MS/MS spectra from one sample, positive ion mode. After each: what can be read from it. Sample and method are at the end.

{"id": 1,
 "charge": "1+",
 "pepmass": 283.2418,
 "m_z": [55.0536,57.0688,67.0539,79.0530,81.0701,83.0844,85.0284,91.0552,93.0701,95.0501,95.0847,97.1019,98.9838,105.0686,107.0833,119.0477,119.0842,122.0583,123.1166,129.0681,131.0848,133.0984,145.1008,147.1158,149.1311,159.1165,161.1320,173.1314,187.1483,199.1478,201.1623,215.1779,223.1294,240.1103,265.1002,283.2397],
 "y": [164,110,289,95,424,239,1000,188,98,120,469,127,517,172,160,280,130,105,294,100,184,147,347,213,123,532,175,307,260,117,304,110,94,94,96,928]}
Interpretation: Losses from the precursor: C5H8 to 215.1779. Tentative composition C21H31+. This spectrum alone may not be enough to confirm it.

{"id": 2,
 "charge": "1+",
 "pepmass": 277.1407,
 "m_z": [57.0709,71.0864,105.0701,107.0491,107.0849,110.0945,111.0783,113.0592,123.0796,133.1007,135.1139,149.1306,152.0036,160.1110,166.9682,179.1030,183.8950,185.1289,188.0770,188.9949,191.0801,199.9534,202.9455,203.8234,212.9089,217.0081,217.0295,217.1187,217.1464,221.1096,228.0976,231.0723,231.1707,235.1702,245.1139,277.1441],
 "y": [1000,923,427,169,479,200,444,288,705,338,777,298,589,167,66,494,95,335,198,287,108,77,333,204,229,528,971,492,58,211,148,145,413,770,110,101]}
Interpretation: Losses from the precursor: CH4O to 245.1139, C2H4O2 to 217.1187. Tentative composition C14H22NaO4+.

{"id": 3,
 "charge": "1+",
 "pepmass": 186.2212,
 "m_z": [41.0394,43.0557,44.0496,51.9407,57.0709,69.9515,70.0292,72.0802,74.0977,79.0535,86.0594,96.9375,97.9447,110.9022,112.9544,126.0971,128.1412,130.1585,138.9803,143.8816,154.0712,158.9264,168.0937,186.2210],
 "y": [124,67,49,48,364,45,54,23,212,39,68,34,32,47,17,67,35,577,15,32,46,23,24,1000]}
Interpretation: Losses from the precursor: C4H8 to 130.1585. Tentative composition C12H28N+. This spectrum alone may not be enough to confirm it.

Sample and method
Organism: Homo sapiens
MS platform: 6545 Q-TOF LC/MS
Study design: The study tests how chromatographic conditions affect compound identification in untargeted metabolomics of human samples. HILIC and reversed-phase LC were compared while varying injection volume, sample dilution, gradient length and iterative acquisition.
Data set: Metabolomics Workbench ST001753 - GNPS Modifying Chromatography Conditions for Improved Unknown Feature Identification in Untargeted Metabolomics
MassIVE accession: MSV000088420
